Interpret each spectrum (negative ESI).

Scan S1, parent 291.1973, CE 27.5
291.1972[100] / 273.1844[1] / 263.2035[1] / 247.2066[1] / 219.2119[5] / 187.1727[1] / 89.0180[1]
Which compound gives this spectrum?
Peaks explained: 247.2066 C17H27O-, 219.2119 C16H27-. Best ion formula, uncertain: C18H27O3-. Estimated probability 0.66.

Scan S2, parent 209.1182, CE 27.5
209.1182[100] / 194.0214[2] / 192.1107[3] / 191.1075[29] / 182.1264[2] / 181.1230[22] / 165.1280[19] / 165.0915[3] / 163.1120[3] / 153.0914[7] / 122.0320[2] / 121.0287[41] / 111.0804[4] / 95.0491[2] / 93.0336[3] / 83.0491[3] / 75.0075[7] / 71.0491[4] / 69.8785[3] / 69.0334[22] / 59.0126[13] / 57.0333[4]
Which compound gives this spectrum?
Best ion formula, uncertain: C12H17O3-. The call may need more than this one scan. Estimated probability 0.84.

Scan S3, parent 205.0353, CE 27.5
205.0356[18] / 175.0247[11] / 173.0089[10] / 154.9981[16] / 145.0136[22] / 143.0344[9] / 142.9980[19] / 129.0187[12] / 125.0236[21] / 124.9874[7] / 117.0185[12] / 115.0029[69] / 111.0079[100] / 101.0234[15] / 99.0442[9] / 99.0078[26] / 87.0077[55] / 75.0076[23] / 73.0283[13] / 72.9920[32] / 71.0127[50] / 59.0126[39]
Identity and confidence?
Best ion formula, uncertain: C7H9O7-. The call may need more than this one scan. Estimated probability 0.84.

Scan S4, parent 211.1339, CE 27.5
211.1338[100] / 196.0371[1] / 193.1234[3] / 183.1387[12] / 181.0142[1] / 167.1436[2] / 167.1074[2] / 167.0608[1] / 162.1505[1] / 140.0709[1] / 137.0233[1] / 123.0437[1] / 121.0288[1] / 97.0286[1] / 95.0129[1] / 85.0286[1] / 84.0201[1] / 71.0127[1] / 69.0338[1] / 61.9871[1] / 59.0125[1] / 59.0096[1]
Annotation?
Best ion formula, uncertain: C12H19O3-. The call may need more than this one scan. Estimated probability 0.84.

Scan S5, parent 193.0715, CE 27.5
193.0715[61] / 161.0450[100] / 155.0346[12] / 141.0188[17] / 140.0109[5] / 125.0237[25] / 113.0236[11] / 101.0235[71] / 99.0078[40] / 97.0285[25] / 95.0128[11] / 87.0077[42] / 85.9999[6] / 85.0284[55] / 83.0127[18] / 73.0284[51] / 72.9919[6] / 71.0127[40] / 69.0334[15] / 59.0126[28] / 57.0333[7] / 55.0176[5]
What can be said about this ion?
Best ion formula, uncertain: C7H13O6-. The call may need more than this one scan.

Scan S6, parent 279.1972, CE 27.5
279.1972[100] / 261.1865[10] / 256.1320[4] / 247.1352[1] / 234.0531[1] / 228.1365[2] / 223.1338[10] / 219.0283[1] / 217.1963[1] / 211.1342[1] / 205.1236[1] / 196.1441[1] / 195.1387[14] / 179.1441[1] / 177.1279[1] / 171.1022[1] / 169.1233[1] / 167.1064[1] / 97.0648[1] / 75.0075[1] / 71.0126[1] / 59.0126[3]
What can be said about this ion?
Fragment formulas: 261.1865 C17H25O2-, 223.1338 C13H19O3-, 195.1387 C12H19O2-, 179.1441 C12H19O-. Probably FA 17:3;O, C17H28O3, as [M-H]-. Estimated probability 0.74.

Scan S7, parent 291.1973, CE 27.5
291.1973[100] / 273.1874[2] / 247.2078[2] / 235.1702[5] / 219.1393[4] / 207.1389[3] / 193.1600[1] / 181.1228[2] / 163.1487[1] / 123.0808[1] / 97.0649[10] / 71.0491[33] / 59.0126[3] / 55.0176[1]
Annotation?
Peaks explained: 247.2078 C17H27O-, 235.1702 C15H23O2-, 219.1393 C14H19O2-, 207.1389 C13H19O2-, 181.1228 C11H17O2-. Ion formula C18H27O3-; adduct and structure open.

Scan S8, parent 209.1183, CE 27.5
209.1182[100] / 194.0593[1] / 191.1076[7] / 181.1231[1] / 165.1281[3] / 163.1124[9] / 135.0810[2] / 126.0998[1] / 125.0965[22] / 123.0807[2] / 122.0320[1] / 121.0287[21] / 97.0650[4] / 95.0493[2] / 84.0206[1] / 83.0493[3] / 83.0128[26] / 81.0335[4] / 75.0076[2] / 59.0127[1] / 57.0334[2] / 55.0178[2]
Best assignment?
Best ion formula, uncertain: C12H17O3-. The call may need more than this one scan. Estimated probability 0.84.

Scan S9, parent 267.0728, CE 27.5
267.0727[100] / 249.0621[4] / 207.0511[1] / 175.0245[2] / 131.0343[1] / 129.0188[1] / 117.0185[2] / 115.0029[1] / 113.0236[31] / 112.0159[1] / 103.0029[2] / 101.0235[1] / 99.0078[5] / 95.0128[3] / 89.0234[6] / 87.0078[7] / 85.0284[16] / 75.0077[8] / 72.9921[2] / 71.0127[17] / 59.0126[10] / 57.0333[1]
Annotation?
Formula candidates: C10H11N4O5-, score 0.19. Mass differences fit H2O to 249.0621.

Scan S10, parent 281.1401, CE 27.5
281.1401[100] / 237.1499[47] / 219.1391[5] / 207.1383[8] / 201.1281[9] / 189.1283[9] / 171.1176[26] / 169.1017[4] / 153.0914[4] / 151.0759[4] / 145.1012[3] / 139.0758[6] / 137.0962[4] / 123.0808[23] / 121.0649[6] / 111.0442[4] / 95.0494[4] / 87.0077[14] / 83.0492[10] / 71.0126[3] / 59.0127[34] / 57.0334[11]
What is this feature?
Mass differences fit CO2 to 237.1499. Small ions: 171.1176 C13H15-.

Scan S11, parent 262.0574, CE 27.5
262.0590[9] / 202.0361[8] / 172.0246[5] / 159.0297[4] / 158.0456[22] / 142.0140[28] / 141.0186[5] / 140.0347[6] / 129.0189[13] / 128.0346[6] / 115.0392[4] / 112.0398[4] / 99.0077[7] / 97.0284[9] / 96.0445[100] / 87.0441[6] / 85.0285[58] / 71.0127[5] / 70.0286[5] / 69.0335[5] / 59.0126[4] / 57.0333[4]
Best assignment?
Unassigned.

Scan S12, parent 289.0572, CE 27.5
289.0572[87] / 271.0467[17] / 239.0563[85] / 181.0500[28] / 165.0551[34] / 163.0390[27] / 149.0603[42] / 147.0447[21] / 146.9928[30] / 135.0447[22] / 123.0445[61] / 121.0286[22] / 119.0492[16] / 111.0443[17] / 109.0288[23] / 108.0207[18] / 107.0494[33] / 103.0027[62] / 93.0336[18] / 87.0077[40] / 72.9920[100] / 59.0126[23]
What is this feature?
Peaks explained: 165.0551 C9H9O3-, 149.0603 C9H9O2-, 123.0445 C7H7O2-, 107.0494 C7H7O-. Likely formula C11H14O9 ([M-H]-, ion C11H13O9-).

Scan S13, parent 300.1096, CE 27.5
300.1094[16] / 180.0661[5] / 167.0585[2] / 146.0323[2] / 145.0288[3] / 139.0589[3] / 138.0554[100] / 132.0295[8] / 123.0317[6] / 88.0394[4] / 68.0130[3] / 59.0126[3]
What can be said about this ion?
Unassigned.

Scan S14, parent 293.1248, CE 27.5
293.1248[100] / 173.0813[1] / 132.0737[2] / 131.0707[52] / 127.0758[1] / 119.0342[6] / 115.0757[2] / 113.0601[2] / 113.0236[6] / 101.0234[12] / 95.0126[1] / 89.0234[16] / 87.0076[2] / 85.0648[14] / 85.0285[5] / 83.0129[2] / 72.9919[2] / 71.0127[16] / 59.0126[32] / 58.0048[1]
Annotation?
Formula candidates: C13H17N4O4-, score 0.34.

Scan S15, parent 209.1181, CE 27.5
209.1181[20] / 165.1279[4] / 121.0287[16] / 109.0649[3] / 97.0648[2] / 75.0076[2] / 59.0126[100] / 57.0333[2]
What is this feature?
Best ion formula, uncertain: C12H17O3-. The call may need more than this one scan.

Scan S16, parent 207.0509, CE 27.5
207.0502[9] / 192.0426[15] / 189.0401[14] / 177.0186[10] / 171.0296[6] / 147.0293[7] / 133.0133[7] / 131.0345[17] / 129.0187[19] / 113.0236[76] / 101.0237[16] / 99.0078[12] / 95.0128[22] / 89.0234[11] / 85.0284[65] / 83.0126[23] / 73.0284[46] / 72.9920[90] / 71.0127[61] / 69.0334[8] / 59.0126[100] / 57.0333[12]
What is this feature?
Best ion formula, uncertain: C7H11O7-. The call may need more than this one scan.

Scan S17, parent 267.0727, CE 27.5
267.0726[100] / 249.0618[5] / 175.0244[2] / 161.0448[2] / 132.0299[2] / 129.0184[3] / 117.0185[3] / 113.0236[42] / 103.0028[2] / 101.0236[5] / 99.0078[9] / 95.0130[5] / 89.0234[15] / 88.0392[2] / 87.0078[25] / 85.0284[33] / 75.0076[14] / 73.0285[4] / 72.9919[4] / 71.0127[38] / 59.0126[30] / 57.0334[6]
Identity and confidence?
Formula candidates: C10H11N4O5-, score 0.54. The first would be C10H12N4O5 as [M-H]-. If C10H11N4O5-: fragments: 161.0448 C6H9O5-, 132.0299 C4H6NO4-, 113.0236 C5H5O3-, 101.0236 C4H5O3-. Mass differences fit H2O to 249.0618.

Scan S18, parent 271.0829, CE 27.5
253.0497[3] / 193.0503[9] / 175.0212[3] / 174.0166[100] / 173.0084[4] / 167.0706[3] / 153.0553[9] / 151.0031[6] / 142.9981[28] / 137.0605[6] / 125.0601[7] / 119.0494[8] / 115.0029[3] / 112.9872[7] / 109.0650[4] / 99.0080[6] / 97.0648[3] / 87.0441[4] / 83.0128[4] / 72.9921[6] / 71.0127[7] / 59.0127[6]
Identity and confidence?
Formula candidates: C12H15O7-, score 0.43.

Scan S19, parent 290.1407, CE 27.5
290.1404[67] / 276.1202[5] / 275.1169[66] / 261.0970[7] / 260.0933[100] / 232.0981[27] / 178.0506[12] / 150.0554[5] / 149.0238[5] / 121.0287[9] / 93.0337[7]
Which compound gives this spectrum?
Formula candidates: C16H20NO4-, score 0.45.

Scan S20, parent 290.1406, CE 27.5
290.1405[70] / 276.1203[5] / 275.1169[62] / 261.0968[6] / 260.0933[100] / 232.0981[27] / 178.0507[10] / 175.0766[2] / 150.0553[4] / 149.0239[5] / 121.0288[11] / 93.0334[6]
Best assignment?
Formula candidates: C16H20NO4-, score 0.42.

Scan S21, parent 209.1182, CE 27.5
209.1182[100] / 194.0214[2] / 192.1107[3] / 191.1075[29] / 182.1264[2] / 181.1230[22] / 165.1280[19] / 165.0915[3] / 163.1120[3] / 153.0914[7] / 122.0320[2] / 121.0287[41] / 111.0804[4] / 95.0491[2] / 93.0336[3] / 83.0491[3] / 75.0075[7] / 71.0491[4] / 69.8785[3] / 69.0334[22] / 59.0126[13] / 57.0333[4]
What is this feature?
Best ion formula, uncertain: C12H17O3-. The call may need more than this one scan. Estimated probability 0.84.

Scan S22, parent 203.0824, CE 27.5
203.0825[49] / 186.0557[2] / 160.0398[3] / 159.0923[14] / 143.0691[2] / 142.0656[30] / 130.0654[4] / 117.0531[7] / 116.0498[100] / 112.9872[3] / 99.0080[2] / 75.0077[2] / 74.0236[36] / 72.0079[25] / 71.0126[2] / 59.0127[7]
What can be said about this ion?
Tentatively Tryptophan, NC(Cc1c[nH]c2ccccc12)C(=O)O (C11H12N2O2, [M-H]-). The call may need more than this one scan. Estimated probability 0.57.
Chance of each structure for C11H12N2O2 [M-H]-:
  Tryptophan, NC(Cc1c[nH]c2ccccc12)C(=O)O, p=0.57
  something else, p=0.43

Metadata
Species named by the depositors: Ormosia hosiei
MS platform: Q Exactive
Title: Reference metabolome of Ormosia hosiei, several tissues, redundant spectra removed
